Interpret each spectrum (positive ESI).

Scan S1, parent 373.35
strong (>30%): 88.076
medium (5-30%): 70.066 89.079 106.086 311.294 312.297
A weak lead: FA 18:0 amide of diethanolamine, C22H45NO3, [M+H]+. The selected precursor is its M+1 isotope peak. Retention time: 384 s.

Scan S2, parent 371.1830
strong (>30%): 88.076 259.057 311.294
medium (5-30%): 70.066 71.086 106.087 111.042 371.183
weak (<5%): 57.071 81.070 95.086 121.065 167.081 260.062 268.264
By mass alone: 106.087 C4H12NO2+, 88.076 C4H10NO+, 71.086 C5H11+, 70.066 C4H8N+. Retention time: 387 s.

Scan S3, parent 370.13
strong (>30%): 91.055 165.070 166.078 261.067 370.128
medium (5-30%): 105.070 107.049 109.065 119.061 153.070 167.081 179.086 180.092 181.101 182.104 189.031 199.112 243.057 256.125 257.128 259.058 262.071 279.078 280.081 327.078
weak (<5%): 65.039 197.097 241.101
By mass alone: 119.061 C7H7N2+, 109.065 C7H9O+, 107.049 C7H7O+, 105.070 C8H9+, 91.055 C7H7+. Retention time: 388 s.

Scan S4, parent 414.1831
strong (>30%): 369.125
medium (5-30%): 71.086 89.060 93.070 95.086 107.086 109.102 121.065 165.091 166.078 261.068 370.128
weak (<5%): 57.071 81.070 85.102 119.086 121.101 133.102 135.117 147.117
By mass alone: 121.065 C8H9O+, 109.102 C8H13+, 107.086 C8H11+, 95.086 C7H11+, 93.070 C7H9+, 89.060 C4H9O2+, 71.086 C5H11+. Retention time: 388 s.

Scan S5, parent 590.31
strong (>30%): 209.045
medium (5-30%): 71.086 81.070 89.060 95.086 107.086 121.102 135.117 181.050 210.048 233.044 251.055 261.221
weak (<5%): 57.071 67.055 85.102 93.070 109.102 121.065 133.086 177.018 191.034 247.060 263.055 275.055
By mass alone: 135.117 C10H15+, 107.086 C8H11+, 95.086 C7H11+, 89.060 C4H9O2+, 81.070 C6H9+, 71.086 C5H11+. Retention time: 389 s.

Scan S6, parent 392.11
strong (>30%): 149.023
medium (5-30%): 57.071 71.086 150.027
By mass alone: 71.086 C5H11+. Retention time: 389 s.

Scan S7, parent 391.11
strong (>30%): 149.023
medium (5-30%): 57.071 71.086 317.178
By mass alone: 71.086 C5H11+. Retention time: 391 s.

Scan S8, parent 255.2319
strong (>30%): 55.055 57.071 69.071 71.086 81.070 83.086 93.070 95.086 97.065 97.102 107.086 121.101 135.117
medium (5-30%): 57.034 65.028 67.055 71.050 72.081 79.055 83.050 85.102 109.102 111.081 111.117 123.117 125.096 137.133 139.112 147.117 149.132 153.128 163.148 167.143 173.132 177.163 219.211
By mass alone: 167.143 C11H19O+, 153.128 C10H17O+, 139.112 C9H15O+, 137.133 C10H17+, 125.096 C8H13O+, 123.117 C9H15+, 111.117 C8H15+, 111.081 C7H11O+, 109.102 C8H13+, 97.102 C7H13+, 97.065 C6H9O+, 95.086 C7H11+, 85.102 C6H13+, 83.086 C6H11+, 83.050 C5H7O+, 81.070 C6H9+, 71.086 C5H11+, 71.050 C4H7O+, 69.071 C5H9+, 67.055 C5H7+, 57.034 C3H5O+. Retention time: 394 s.

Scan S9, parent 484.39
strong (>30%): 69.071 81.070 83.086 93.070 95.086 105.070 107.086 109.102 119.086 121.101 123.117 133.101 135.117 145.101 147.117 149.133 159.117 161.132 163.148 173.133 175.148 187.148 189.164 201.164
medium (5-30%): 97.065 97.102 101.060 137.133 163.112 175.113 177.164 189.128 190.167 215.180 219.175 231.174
By mass alone: 173.133 C13H17+, 163.148 C12H19+, 163.112 C11H15O+, 161.132 C12H17+, 159.117 C12H15+, 149.133 C11H17+, 147.117 C11H15+, 145.101 C11H13+, 137.133 C10H17+, 135.117 C10H15+, 133.101 C10H13+, 123.117 C9H15+, 119.086 C9H11+, 109.102 C8H13+, 107.086 C8H11+, 105.070 C8H9+, 101.060 C5H9O2+, 97.102 C7H13+, 97.065 C6H9O+, 95.086 C7H11+, 93.070 C7H9+, 83.086 C6H11+, 81.070 C6H9+. Retention time: 397 s.

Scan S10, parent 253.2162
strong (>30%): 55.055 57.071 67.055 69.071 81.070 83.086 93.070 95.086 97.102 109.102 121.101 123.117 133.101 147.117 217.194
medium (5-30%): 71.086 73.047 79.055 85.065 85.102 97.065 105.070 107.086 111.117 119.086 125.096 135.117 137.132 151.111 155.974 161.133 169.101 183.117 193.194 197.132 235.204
By mass alone: 137.132 C10H17+, 135.117 C10H15+, 125.096 C8H13O+, 123.117 C9H15+, 111.117 C8H15+, 109.102 C8H13+, 107.086 C8H11+, 97.102 C7H13+, 97.065 C6H9O+, 95.086 C7H11+, 93.070 C7H9+, 85.102 C6H13+, 85.065 C5H9O+, 83.086 C6H11+, 81.070 C6H9+, 79.055 C6H7+, 71.086 C5H11+, 69.071 C5H9+, 57.071 C4H9+. Retention time: 403 s.

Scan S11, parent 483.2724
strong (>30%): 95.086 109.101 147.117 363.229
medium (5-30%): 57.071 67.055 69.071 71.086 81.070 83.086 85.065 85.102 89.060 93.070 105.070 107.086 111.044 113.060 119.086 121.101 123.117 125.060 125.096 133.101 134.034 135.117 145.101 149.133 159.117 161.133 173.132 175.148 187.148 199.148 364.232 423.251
By mass alone: 173.132 C13H17+, 161.133 C12H17+, 159.117 C12H15+, 149.133 C11H17+, 147.117 C11H15+, 145.101 C11H13+, 135.117 C10H15+, 133.101 C10H13+, 125.096 C8H13O+, 125.060 C7H9O2+, 123.117 C9H15+, 119.086 C9H11+, 113.060 C6H9O2+, 111.044 C6H7O2+, 109.101 C8H13+, 107.086 C8H11+, 105.070 C8H9+, 95.086 C7H11+, 93.070 C7H9+, 89.060 C4H9O2+, 85.102 C6H13+, 85.065 C5H9O+, 83.086 C6H11+, 81.070 C6H9+, 71.086 C5H11+, 69.071 C5H9+, 67.055 C5H7+. Retention time: 405 s.

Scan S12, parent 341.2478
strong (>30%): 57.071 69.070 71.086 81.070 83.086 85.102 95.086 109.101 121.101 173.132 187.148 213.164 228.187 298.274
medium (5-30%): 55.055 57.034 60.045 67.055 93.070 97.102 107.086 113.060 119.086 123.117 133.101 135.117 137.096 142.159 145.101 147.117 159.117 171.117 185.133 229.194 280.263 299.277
By mass alone: 173.132 C13H17+, 171.117 C13H15+, 159.117 C12H15+, 147.117 C11H15+, 145.101 C11H13+, 142.159 C9H20N+, 137.096 C9H13O+, 135.117 C10H15+, 133.101 C10H13+, 123.117 C9H15+, 119.086 C9H11+, 113.060 C6H9O2+, 109.101 C8H13+, 107.086 C8H11+, 97.102 C7H13+, 95.086 C7H11+, 93.070 C7H9+, 85.102 C6H13+, 83.086 C6H11+, 81.070 C6H9+, 71.086 C5H11+, 69.070 C5H9+, 67.055 C5H7+. Retention time: 405 s.

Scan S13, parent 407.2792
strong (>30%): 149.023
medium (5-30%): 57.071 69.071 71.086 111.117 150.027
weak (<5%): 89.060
By mass alone: 111.117 C8H15+, 71.086 C5H11+, 69.071 C5H9+. Retention time: 411 s.

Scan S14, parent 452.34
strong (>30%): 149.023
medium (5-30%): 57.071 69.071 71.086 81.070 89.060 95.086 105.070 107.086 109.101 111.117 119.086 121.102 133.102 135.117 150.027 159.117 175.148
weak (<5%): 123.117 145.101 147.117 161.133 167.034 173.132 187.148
By mass alone: 159.117 C12H15+, 135.117 C10H15+, 133.102 C10H13+, 119.086 C9H11+, 111.117 C8H15+, 109.101 C8H13+, 107.086 C8H11+, 105.070 C8H9+, 95.086 C7H11+, 89.060 C4H9O2+, 81.070 C6H9+, 71.086 C5H11+, 69.071 C5H9+. Retention time: 412 s.

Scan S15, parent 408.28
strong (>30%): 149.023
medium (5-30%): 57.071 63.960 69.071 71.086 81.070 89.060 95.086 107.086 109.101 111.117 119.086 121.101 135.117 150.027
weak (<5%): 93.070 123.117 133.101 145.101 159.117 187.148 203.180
By mass alone: 135.117 C10H15+, 119.086 C9H11+, 111.117 C8H15+, 109.101 C8H13+, 107.086 C8H11+, 95.086 C7H11+, 89.060 C4H9O2+, 81.070 C6H9+, 71.086 C5H11+, 69.071 C5H9+. Retention time: 413 s.

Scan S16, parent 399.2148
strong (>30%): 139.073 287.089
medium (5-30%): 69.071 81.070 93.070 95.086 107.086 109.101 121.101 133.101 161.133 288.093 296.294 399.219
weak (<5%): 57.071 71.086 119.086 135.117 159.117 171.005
By mass alone: 161.133 C12H17+, 133.101 C10H13+, 109.101 C8H13+, 107.086 C8H11+, 95.086 C7H11+, 93.070 C7H9+, 81.070 C6H9+. Retention time: 421 s.

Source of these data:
Organism: Euphorbiaceae
Mass spectrometer: Q-Exactive Plus
Preparation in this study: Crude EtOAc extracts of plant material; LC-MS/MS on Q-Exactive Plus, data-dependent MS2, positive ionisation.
This injection: extract: ethyl acetate; method: Q-Exactive Plus, ddMS2, positive mode; setting: New Caledonia; material: plant crude extract
Title: New Caledonian Euphorbiaceae part2
